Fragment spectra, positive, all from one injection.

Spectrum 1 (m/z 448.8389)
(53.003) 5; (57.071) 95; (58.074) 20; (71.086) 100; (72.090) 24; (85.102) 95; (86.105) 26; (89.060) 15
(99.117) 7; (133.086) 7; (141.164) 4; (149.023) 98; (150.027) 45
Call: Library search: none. No formula scored well. By mass alone: 149.023 C8H5O3+, 133.086 C6H13O3+, 99.117 C7H15+, 89.060 C4H9O2+, 85.102 C6H13+. Retention time: 40.1 min.

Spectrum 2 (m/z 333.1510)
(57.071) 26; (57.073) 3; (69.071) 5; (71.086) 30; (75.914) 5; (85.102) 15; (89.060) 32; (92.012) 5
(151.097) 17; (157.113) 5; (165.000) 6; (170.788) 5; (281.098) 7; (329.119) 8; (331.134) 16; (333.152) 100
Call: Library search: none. No formula scored well. By mass alone: 89.060 C4H9O2+, 85.102 C6H13+. Retention time: 40.1 min.

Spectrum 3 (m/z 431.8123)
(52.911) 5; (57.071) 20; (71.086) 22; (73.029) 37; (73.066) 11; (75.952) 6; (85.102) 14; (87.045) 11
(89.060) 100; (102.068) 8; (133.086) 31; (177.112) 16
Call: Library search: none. No formula scored well. By mass alone: 133.086 C6H13O3+, 89.060 C4H9O2+, 87.045 C4H7O2+, 85.102 C6H13+, 73.066 C4H9O+, 73.029 C3H5O2+. Retention time: 40.1 min.

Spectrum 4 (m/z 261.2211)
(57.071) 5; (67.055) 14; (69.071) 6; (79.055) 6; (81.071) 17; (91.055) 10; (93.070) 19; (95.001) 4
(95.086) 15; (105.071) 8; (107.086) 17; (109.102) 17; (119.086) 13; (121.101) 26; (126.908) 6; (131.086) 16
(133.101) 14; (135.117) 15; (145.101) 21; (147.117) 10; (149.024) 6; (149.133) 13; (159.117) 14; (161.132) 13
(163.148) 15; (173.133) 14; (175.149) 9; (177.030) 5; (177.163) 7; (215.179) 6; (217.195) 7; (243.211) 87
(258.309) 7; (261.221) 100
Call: The ion is C18H29O+. Class: Fatty Acyls. Confidence 1.00. Retention time: 40.3 min.
Peaks: 57.071 = C4H9+ | 67.055 = C5H7+ (loss of C13H22O) | 69.071 = C5H9+ (loss of C13H20O) | 79.055 = C6H7+ (loss of C12H22O) | 81.071 = C6H9+ (loss of C12H20O) | 91.055 = C7H7+ (loss of C11H22O) | 93.070 = C7H9+ (loss of C11H20O) | 95.086 = C7H11+ (loss of C11H18O) | 105.071 = C8H9+ (loss of C10H20O) | 107.086 = C8H11+ (loss of C10H18O) | 109.102 = C8H13+ (loss of C10H16O) | 119.086 = C9H11+ (loss of C9H18O) | 121.101 = C9H13+ (loss of C9H16O) | 131.086 = C10H11+ (loss of C8H18O) | 133.101 = C10H13+ (loss of C8H16O) | 135.117 = C10H15+ (loss of C8H14O) | 145.101 = C11H13+ (loss of C7H16O) | 147.117 = C11H15+ (loss of C7H14O) | 149.133 = C11H17+ (loss of C7H12O) | 159.117 = C12H15+ (loss of C6H14O) | 163.148 = C12H19+ (loss of C6H10O) | 173.133 = C13H17+ (loss of C5H12O) | 175.149 = C13H19+ (loss of C5H10O) | 215.179 = C16H23+ (loss of C2H6O) | 261.221 = precursor

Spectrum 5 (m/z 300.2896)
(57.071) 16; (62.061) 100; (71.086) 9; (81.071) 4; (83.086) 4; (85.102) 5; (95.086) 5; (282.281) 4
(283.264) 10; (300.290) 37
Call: [M+H]+ of C18H37NO2; probably Palmitoylethanolamide, CCCCCCCCCCCCCCCC(=O)NCCO or a near isomer. Class: Organonitrogen compounds. Confidence 0.88. Retention time: 40.5 min.
Peaks: 57.071 = C4H9+ | 62.061 = C2H8NO+ | 71.086 = C5H11+ | 81.071 = C6H9+ | 83.086 = C6H11+ | 85.102 = C6H13+ | 95.086 = C7H11+ | 282.281 = C18H36NO+ (loss of H2O) | 283.264 = C18H35O2+ (loss of NH3) | 300.290 = precursor
Chance of each structure for C18H37NO2 [M+H]+: Palmitoylethanolamide, CCCCCCCCCCCCCCCC(=O)NCCO (88%) | something else (12%)

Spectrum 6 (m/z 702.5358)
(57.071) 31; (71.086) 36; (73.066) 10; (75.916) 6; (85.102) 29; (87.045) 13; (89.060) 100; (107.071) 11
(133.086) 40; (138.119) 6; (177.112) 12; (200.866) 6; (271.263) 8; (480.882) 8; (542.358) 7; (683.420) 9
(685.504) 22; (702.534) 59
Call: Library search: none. No formula scored well. By mass alone: 107.071 C4H11O3+, 89.060 C4H9O2+, 87.045 C4H7O2+, 85.102 C6H13+. Retention time: 40.7 min.

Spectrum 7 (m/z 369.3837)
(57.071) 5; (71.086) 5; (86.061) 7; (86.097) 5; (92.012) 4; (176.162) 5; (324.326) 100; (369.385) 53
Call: Best ion formula, uncertain: C23H49N2O+. A better scan would help confirm this. Retention time: 40.8 min.

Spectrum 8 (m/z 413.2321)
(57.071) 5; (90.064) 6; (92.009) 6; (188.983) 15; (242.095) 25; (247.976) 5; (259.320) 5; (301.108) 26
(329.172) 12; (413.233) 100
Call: Best ion formula, uncertain: C20H38NaO5S+. Retention time: 41.1 min.

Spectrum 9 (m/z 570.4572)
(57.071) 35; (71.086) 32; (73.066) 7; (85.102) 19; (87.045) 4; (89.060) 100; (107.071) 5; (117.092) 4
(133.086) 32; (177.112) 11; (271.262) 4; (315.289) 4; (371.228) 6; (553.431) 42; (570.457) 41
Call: [M+NH4]+ of C29H60O9; a weak lead is CCCCCCCCCCCCCOCCOCCOCCOCCOCCOCCOCCOCCO or something close to it. Class: Organooxygen compounds. Confidence 0.52. Retention time: 41.3 min.
Peaks: 57.071 = C4H9+ | 71.086 = C5H11+ | 73.066 = C4H9O+ | 85.102 = C6H13+ | 87.045 = C4H7O2+ | 89.060 = C4H9O2+ | 107.071 = C4H11O3+ | 117.092 = C6H13O2+ | 133.086 = C6H13O3+ | 177.112 = C8H17O4+ | 371.228 = C16H35O9+ (loss of C13H29N) | 570.457 = precursor
Chance of each structure for C29H60O9 [M+NH4]+: CCCCCCCCCCCCCOCCOCCOCCOCCOCCOCCOCCOCCO (52%) | CC(C)CCCCCCCCCCOCCOCCOCCOCCOCCOCCOCCOCCO (5%) | CCCCCCCCCCCC(C)OCCOCCOCCOCCOCCOCCOCCOCCO (4%) | something else (39%)

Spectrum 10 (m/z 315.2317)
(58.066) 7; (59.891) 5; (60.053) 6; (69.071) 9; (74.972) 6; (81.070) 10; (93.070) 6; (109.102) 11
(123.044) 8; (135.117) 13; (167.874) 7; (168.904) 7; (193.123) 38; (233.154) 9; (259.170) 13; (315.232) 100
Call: [M+H]+ of C21H30O2; a weak lead is delta9-Tetrahydrocannabinol, CCCCCc1cc(O)c2c(c1)OC(C)(C)C1CCC(C)=CC21 or something close to it. Confidence 0.56. Retention time: 41.3 min.
Peaks: 69.071 = C5H9+ | 81.070 = C6H9+ | 93.070 = C7H9+ | 109.102 = C8H13+ | 123.044 = C7H7O2+ (loss of C14H24) | 135.117 = C10H15+ (loss of C11H16O2) | 193.123 = C12H17O2+ (loss of C9H14) | 233.154 = C15H21O2+ (loss of C6H10) | 259.170 = C17H23O2+ (loss of C4H8) | 315.232 = precursor
Chance of each structure for C21H30O2 [M+H]+: delta9-Tetrahydrocannabinol, CCCCCc1cc(O)c2c(c1)OC(C)(C)C1CCC(C)=CC21 (12%) | Cannabidiol, C=C(C)C1CCC(C)=CC1c1c(O)cc(CCCCC)cc1O (12%) | Abnormal cannabidiol, C=C(C)C1CCC(C)=CC1c1c(O)cc(O)cc1CCCCC (6%) | CC=CC1CCC(C)=CC1c1c(O)cc(CCCCC)cc1O (4%) | something else (66%)

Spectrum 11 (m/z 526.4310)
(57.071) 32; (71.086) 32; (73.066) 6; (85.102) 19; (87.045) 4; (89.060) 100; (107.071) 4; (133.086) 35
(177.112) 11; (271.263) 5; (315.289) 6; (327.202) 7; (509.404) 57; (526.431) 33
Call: [M+NH4]+ of C27H56O8; a weak lead is CCCCCCCCCCCCCOCCOCCOCCOCCOCCOCCOCCO or something close to it. Class: Organooxygen compounds. Confidence 0.68. Retention time: 41.4 min.
Peaks: 57.071 = C4H9+ | 71.086 = C5H11+ | 73.066 = C4H9O+ | 85.102 = C6H13+ | 87.045 = C4H7O2+ | 107.071 = C4H11O3+ | 327.202 = C14H31O8+ (loss of C13H29N) | 526.431 = precursor
Chance of each structure for C27H56O8 [M+NH4]+: CCCCCCCCCCCCCOCCOCCOCCOCCOCCOCCOCCO (68%) | CC(C)CCCCCCCCCCOCCOCCOCCOCCOCCOCCOCCO (4%) | something else (28%)

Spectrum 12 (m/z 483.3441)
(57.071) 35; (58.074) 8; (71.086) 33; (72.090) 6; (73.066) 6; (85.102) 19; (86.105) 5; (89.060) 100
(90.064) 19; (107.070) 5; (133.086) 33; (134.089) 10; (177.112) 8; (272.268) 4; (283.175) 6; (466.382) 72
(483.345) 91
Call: C29H48NaO4+; most likely C29H48O4 as [M+Na]+. No structure assigned. Class: Benzene and substituted derivatives. This ion alone may not settle the call. Confidence 0.87. Retention time: 41.5 min.
Peaks: 57.071 = C4H9+ | 71.086 = C5H11+ | 73.066 = C4H9O+ | 85.102 = C6H13+ | 107.070 = C4H11O3+ | 483.345 = precursor

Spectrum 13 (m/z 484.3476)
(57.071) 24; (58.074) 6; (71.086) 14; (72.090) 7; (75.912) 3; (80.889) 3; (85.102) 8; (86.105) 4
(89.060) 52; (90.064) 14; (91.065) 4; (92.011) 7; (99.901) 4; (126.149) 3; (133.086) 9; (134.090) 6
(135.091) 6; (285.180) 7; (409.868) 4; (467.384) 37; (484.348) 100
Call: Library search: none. No formula scored well. By mass alone: 133.086 C6H13O3+, 89.060 C4H9O2+, 85.102 C6H13+. Retention time: 41.5 min.

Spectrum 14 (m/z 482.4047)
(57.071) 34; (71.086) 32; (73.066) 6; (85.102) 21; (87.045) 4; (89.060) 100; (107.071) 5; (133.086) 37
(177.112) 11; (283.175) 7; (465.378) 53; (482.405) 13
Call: Best ion formula, uncertain: C25H56NO7+. This ion alone may not settle the call. Confidence 0.90. Retention time: 41.5 min.
Peaks: 57.071 = C4H9+ | 71.086 = C5H11+ | 73.066 = C4H9O+ | 85.102 = C6H13+ | 87.045 = C4H7O2+ | 107.071 = C4H11O3+ | 283.175 = C12H27O7+ (loss of C13H29N) | 482.405 = precursor

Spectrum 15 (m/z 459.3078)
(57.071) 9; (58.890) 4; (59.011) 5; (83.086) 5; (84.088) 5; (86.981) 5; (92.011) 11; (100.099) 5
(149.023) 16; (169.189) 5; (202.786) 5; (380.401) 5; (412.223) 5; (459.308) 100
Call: The ion is C23H48KO6+. This ion alone may not settle the call. Retention time: 41.6 min.

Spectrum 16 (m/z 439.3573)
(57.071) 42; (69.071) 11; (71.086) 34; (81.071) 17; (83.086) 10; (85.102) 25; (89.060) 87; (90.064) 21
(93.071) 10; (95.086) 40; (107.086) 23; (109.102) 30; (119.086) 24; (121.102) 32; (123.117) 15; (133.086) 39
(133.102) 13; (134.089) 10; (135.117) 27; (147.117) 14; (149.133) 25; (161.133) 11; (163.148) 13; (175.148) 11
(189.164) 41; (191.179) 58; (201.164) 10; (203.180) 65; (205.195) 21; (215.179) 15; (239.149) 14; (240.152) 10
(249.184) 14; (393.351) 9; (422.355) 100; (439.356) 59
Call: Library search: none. No formula scored well. By mass alone: 163.148 C12H19+, 149.133 C11H17+, 133.102 C10H13+, 133.086 C6H13O3+, 123.117 C9H15+, 121.102 C9H13+, 119.086 C9H11+, 109.102 C8H13+, 107.086 C8H11+, 95.086 C7H11+, 93.071 C7H9+, 89.060 C4H9O2+, 85.102 C6H13+, 83.086 C6H11+, 69.071 C5H9+. Retention time: 41.8 min.

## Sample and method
Instrument: Q Exactive
Study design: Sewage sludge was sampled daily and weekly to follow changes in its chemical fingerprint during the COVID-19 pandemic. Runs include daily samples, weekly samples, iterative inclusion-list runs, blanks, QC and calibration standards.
Material: sewage sludge
Method: iterative inclusion list acquisition
Title: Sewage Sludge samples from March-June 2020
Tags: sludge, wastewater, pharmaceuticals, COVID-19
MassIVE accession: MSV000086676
